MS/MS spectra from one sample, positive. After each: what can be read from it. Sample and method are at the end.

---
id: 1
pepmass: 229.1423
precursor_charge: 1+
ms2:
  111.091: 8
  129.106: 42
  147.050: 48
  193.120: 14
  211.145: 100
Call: Tentative composition C12H21O4+. A better scan would help confirm this. Much of the strong signal is not assigned to this ion. Observed at 7 s.

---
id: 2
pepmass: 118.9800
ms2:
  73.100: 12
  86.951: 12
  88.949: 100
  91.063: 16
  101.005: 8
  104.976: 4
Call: Reads as inorganic or metal-containing ion. A better scan would help confirm this. Observed at 25 s.

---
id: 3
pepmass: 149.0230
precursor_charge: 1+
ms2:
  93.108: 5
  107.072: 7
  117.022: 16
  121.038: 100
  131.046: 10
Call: Tentative composition C8H5O3+. A better scan would help confirm this. Much of the strong signal is not assigned to this ion. Observed at 34 s.

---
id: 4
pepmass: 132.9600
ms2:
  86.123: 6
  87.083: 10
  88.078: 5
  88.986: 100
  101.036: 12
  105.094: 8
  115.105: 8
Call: Reads as inorganic or metal-containing ion. A better scan would help confirm this. Observed at 38 s.

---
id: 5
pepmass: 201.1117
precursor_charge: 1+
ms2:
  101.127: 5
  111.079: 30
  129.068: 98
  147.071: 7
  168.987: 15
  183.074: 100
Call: Tentative composition C10H17O4+. A better scan would help confirm this. Much of the strong signal is not assigned to this ion. Observed at 42 s.

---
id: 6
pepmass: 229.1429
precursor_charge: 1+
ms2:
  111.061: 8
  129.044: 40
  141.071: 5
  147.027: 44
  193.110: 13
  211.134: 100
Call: Tentative composition C12H21O4+. Observed at 58 s.
Peak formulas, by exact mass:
m/z 141.071 C11H9+
m/z 211.134 C12H19O3+

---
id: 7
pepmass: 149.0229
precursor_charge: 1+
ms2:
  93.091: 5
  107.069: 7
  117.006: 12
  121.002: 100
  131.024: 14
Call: Tentative composition C8H5O3+. A better scan would help confirm this. Much of the strong signal is not assigned to this ion. Observed at 60 s.

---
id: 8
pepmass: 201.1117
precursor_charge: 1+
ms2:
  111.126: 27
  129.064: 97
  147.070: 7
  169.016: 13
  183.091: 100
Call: Tentative composition C10H17O4+. A better scan would help confirm this. Much of the strong signal is not assigned to this ion. Observed at 63 s.

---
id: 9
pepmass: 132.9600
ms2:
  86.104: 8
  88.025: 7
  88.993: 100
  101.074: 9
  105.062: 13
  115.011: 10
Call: Reads as inorganic or metal-containing ion. A better scan would help confirm this. Observed at 80 s.

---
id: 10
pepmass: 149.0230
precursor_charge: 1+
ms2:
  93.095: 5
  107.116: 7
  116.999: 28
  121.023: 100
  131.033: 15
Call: Tentative composition C8H5O3+. A better scan would help confirm this. Much of the strong signal is not assigned to this ion. Observed at 86 s.

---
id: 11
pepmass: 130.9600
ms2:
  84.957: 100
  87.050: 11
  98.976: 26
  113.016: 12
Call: Reads as inorganic or metal-containing ion. Observed at 88 s.

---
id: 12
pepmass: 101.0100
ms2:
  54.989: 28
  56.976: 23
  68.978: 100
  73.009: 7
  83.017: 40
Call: Reads as inorganic or metal-containing ion. A better scan would help confirm this. Observed at 88 s.

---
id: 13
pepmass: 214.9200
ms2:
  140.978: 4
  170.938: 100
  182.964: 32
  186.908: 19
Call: Reads as inorganic or metal-containing ion. Observed at 94 s.

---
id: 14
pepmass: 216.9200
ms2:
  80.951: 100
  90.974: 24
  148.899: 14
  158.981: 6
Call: Reads as inorganic or metal-containing ion. Observed at 103 s.

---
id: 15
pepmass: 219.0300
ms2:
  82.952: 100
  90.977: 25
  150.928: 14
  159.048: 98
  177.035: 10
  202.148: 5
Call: Reads as inorganic or metal-containing ion. A better scan would help confirm this. Observed at 106 s.

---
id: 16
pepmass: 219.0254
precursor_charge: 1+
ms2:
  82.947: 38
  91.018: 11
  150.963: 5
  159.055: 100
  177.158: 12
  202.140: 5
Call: Reads as inorganic or metal-containing ion. A better scan would help confirm this. Observed at 108 s.

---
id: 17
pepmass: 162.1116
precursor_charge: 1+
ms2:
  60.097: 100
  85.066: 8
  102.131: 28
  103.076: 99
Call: Tentative composition C7H16NO3+. A better scan would help confirm this. Much of the strong signal is not assigned to this ion. Observed at 113 s.

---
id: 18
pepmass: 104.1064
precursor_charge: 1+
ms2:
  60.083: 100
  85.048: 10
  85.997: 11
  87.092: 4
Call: The ion is C5H14NO+. A better scan would help confirm this. Much of the strong signal is not assigned to this ion. Observed at 115 s.

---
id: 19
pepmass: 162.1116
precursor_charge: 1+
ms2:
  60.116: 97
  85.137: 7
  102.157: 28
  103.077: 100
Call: Tentative composition C7H16NO3+. A better scan would help confirm this. Much of the strong signal is not assigned to this ion. Observed at 116 s.

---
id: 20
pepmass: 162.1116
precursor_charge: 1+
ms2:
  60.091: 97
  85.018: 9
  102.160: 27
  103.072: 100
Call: Tentative composition C7H16NO3+. A better scan would help confirm this. Much of the strong signal is not assigned to this ion. Observed at 117 s.

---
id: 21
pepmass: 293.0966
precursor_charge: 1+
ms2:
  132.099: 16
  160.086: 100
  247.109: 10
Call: The ion is C10H17N2O8+. A better scan would help confirm this. Much of the strong signal is not assigned to this ion. Observed at 123 s.

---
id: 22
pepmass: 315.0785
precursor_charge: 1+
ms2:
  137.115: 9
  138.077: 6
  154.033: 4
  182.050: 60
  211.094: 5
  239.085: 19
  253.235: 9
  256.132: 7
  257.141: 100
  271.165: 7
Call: Tentative composition C10H16N2NaO8+. A better scan would help confirm this. Much of the strong signal is not assigned to this ion. Observed at 123 s.

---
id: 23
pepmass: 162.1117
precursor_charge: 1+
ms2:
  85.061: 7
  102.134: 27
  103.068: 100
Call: Tentative composition C7H16NO3+. A better scan would help confirm this. Much of the strong signal is not assigned to this ion. Observed at 129 s.

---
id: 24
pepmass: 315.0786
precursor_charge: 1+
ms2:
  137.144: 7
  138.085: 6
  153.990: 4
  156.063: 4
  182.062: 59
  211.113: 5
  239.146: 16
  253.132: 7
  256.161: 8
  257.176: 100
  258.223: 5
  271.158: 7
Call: Tentative composition C10H16N2NaO8+. A better scan would help confirm this. Much of the strong signal is not assigned to this ion. Observed at 149 s.

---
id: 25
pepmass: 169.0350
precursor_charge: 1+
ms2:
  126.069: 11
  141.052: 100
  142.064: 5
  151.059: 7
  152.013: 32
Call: Tentative composition C5H5N4O3+. A better scan would help confirm this. Much of the strong signal is not assigned to this ion. Observed at 179 s.

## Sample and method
Organism: Homo sapiens
Instrument: LTQ Orbitrap Velos (Thermo Scientific)
Study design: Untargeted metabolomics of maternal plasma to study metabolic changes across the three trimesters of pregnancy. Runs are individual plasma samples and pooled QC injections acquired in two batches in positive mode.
Material: maternal plasma
Data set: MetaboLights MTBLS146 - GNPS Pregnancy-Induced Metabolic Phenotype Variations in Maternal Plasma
